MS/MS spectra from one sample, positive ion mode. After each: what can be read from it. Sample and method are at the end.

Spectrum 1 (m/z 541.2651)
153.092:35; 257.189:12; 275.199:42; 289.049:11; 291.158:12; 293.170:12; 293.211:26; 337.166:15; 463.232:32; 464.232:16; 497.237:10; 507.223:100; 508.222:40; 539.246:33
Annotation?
Unknown. It comes off at 284 s.

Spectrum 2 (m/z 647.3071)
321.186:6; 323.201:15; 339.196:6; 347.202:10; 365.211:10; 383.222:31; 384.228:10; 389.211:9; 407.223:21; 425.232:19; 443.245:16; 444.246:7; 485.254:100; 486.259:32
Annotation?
Precursor loses C6H10O5 to 485.254, C12H20O10 to 323.201. It comes off at 294 s.

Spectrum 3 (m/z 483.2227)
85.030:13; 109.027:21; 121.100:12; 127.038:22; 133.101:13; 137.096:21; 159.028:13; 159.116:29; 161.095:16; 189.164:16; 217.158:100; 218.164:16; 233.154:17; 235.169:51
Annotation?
Precursor loses C12H20O10 to 159.116. Low-mass fragments fit 137.096 C9H13O+, 133.101 C10H13+. It comes off at 301 s.

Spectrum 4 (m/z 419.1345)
105.032:6; 346.071:7; 361.093:5 [C18H17O8+ (loss of C3H6O)]; 371.082:14; 372.078:4; 389.086:100 [C19H17O9+ (loss of C2H6)]; 390.094:17 [C19H18O9+•]; 403.096:4; 404.109:16 [C20H20O9+•]; 405.122:9; 419.135:27 [C21H23O9+ (precursor)]
What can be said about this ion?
[M+H]+ of C21H22O9; a weak lead is 7-Hydroxy-3,3',4',5,6,8-hexamethoxyflavone, COc1ccc(-c2oc3c(OC)c(O)c(OC)c(OC)c3c(=O)c2OC)cc1OC or something close to it. Class: Flavonoids. It comes off at 320 s.
Chance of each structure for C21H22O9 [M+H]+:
COc1ccc(-c2oc3c(OC)c(OC)c(OC)c(O)c3c(=O)c2OC)cc1OC, p=0.30
Natsudaidain, COc1ccc(-c2oc3c(OC)c(OC)c(OC)c(OC)c3c(=O)c2O)cc1OC, p=0.07
7-Hydroxy-3,3',4',5,6,8-hexamethoxyflavone, COc1ccc(-c2oc3c(OC)c(O)c(OC)c(OC)c3c(=O)c2OC)cc1OC, p=0.05
Gardenin A, COc1cc(-c2cc(=O)c3c(O)c(OC)c(OC)c(OC)c3o2)cc(OC)c1OC, p=0.03
not listed, p=0.55

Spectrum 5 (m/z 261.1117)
103.057:6; 131.049:100 [C9H7O+]; 132.051:4; 159.049:6; 187.042:4; 189.056:65 [C11H9O3+ (loss of C4H8O)]; 190.058:15
What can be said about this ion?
[M+H]+ of C15H16O4; a weak lead is Isomeranzin, COc1ccc2ccc(=O)oc2c1CC(=O)C(C)C or something close to it. Class: Coumarins and derivatives. It comes off at 322 s.
Chance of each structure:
Meranzin, COc1ccc2ccc(=O)oc2c1CC(O)C(C)(C)O as [M+H-H2O]+, p=0.13
Isomeranzin, COc1ccc2ccc(=O)oc2c1CC(=O)C(C)C as [M+H]+, p=0.09
Meranzin, COc1ccc2ccc(=O)oc2c1CC1OC1(C)C as [M+H]+, p=0.08
not listed, p=0.70

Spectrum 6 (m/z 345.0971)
169.013:8 [C7H5O5+]; 181.012:6 [C8H5O5+]; 284.068:11 [C16H12O5+•]; 285.074:11; 312.063:11 [C17H12O6+•]; 313.071:96 [C17H13O6+ (loss of CH4O)]; 314.073:14; 315.049:7 [C16H11O7+ (loss of C2H6)]; 328.095:6; 329.066:10 [C17H13O7+ (loss of CH4)]; 330.074:100 [C17H14O7+•]; 331.077:16; 343.118:28; 345.096:48 [C18H17O7+ (precursor)]
What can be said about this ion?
[M+H]+ of C18H16O7; best candidate, uncertain: Eupatorin, COc1ccc(-c2cc(=O)c3c(O)c(OC)c(OC)cc3o2)cc1O. Class: Flavonoids. It comes off at 334 s.
Chance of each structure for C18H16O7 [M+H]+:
Eupatorin, COc1ccc(-c2cc(=O)c3c(O)c(OC)c(OC)cc3o2)cc1O, p=0.58
Cirsilineol, COc1cc(-c2cc(=O)c3c(O)c(OC)c(OC)cc3o2)ccc1O, p=0.09
not listed, p=0.33

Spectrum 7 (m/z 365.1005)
335.052:100 [C17H12NaO6+ (loss of C2H6)]; 336.059:16; 350.075:24 [C18H15NaO6+•]; 351.084:4 [C18H16NaO6+ (loss of CH2)]; 365.100:44 [C19H18NaO6+ (precursor)]
Annotation?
[M+Na]+ of C19H18O6; a weak lead is 6-Demethoxytangeretin, COc1ccc(-c2cc(=O)c3c(OC)cc(OC)c(OC)c3o2)cc1 or something close to it. Class: Flavonoids. It comes off at 348 s.
Chance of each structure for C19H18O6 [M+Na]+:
Scutellarein tetramethyl ether, COc1ccc(-c2cc(=O)c3c(OC)c(OC)c(OC)cc3o2)cc1, p=0.30
6-Demethoxytangeretin, COc1ccc(-c2cc(=O)c3c(OC)cc(OC)c(OC)c3o2)cc1, p=0.07
not listed, p=0.63

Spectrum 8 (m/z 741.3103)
289.053:6 [C9H14NaO9+]; 337.104:21 [C18H18NaO5+]; 338.105:6; 425.120:32 [C21H22NaO8+]; 426.123:12; 637.296:17 [C34H46NaO10+]; 638.302:5; 681.288:19 [C35H46NaO12+ (loss of C2H4O2)]; 682.293:11; 697.325:7; 741.312:100 [C37H50NaO14+ (precursor)]
Identity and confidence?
Best ion formula, uncertain: C37H50NaO14+. It comes off at 354 s.

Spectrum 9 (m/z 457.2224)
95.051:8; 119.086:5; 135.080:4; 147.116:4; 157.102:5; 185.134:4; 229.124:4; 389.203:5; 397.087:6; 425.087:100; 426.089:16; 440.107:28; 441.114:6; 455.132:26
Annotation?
Ion formula C26H33O7+; adduct and structure open. This ion alone may not settle the call. Much of the strong signal is not assigned to this ion. It comes off at 355 s.

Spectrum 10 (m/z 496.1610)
258.076:37 [C14H12NO4+]; 259.079:6; 271.084:1; 284.092:2; 286.071:100 [C15H12NO5+]; 287.076:21; 288.080:4; 328.082:2; 455.137:1; 466.150:1; 478.148:7 [C26H24NO8+ (loss of H2O)]; 479.153:2; 496.161:44 [C26H26NO9+ (precursor)]
Which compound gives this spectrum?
C26H26NO9+; most likely C26H25NO9 as [M+H]+. No structure assigned. It comes off at 360 s.
Chance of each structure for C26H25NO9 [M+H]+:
COc1cc(O)c2c(=O)c3ccc4c(c3n(C)c2c1)OC(CO)C(c1cc(OC)c(O)c(OC)c1)O4 (in silico), p=0.14
not listed, p=0.86

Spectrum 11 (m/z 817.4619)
145.052:4 [C7H5N4+]; 335.257:6; 395.108:4; 417.217:19; 417.714:4; 817.460:100 [C41H62N8NaO8+ (precursor)]
Which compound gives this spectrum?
C41H62N8NaO8+; most likely C41H62N8O8 as [M+Na]+. No structure assigned. This ion alone may not settle the call. It comes off at 367 s.

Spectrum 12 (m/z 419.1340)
343.082:3; 346.070:4; 361.095:11; 362.097:3; 371.077:20 [C19H15O8+ (loss of C2H8O)]; 372.079:4; 374.064:4; 386.099:3; 389.087:100 [C19H17O9+ (loss of C2H6)]; 390.090:23; 391.093:3; 403.105:6; 404.109:16 [C20H20O9+•]; 419.135:56 [C21H23O9+ (precursor)]
Best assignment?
[M+H]+ of C21H22O9; a weak lead is 7-Hydroxy-3,3',4',5,6,8-hexamethoxyflavone, COc1ccc(-c2oc3c(OC)c(O)c(OC)c(OC)c3c(=O)c2OC)cc1OC or something close to it. Class: Flavonoids. It comes off at 389 s.
Chance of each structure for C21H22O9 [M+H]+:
COc1ccc(-c2oc3c(OC)c(OC)c(OC)c(O)c3c(=O)c2OC)cc1OC, p=0.30
Natsudaidain, COc1ccc(-c2oc3c(OC)c(OC)c(OC)c(OC)c3c(=O)c2O)cc1OC, p=0.07
7-Hydroxy-3,3',4',5,6,8-hexamethoxyflavone, COc1ccc(-c2oc3c(OC)c(O)c(OC)c(OC)c3c(=O)c2OC)cc1OC, p=0.05
Gardenin A, COc1cc(-c2cc(=O)c3c(O)c(OC)c(OC)c(OC)c3o2)cc(OC)c1OC, p=0.03
not listed, p=0.55

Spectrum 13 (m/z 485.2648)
95.086:7 [C7H11+]; 109.101:4; 121.102:4; 147.119:4; 148.997:100 [C2H7NaO4P+]; 150.000:4; 167.011:5; 218.994:5; 223.035:6; 263.240:5; 337.204:6; 337.274:64 [C21H37O3+]; 338.278:18; 485.264:39 [C23H43NaO7P+ (precursor)]
Which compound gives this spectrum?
[M+Na]+ of C23H43O7P; a weak lead is CCCCCC=CCC=CCCCCCCCC(=O)OCC(O)COP(=O)(O)OCC or something close to it. Class: Glycerophospholipids. It comes off at 450 s.
Chance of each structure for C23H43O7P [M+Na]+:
CCCCCC=CCC=CCCCCCCCC(=O)OCC(O)COP(=O)(O)OCC, p=0.35
CCCCCC=CCC=CCCCCCCCC(=O)OCC(O)COP(=O)(OC)OC (in silico), p=0.07
not listed, p=0.58

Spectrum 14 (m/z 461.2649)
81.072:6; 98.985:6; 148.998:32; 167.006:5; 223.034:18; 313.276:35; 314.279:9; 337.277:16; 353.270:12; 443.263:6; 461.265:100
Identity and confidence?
Ion formula C21H43NaO7P+; adduct and structure open. This ion alone may not settle the call. It comes off at 475 s.

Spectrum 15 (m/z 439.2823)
95.084:2; 97.102:2; 98.985:24 [H4O4P+]; 116.994:3; 127.015:21 [C2H8O4P+]; 155.011:49 [C3H8O5P+]; 156.015:3; 183.042:40 [C5H12O5P+]; 184.040:3; 201.055:9; 239.238:3; 257.251:3; 313.275:100 [C19H37O3+]; 314.278:27
Annotation?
[M+H]+ of C21H43O7P; a weak lead is CCCCCCCCCCCCCCCC(=O)OCC(O)COP(=O)(O)OCC or something close to it. Class: Glycerophospholipids. It comes off at 476 s.
Chance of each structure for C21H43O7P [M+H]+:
CCCCCCCCCCCCCCCC(=O)OCC(O)COP(=O)(O)OCC, p=0.69
CCCCCCCCCCCCCCCC(=O)OCC(O)COP(=O)(OC)OC, p=0.07
not listed, p=0.24

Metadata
Source given for the study: food metagenome
MS platform: maXis
Preparation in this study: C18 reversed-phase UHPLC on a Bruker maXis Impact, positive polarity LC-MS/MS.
Setting: food
Method: maXis Impact C18 RP-UHPLC positive mode
Material: shishito pepper
Study: GFOP CMI workshop test data
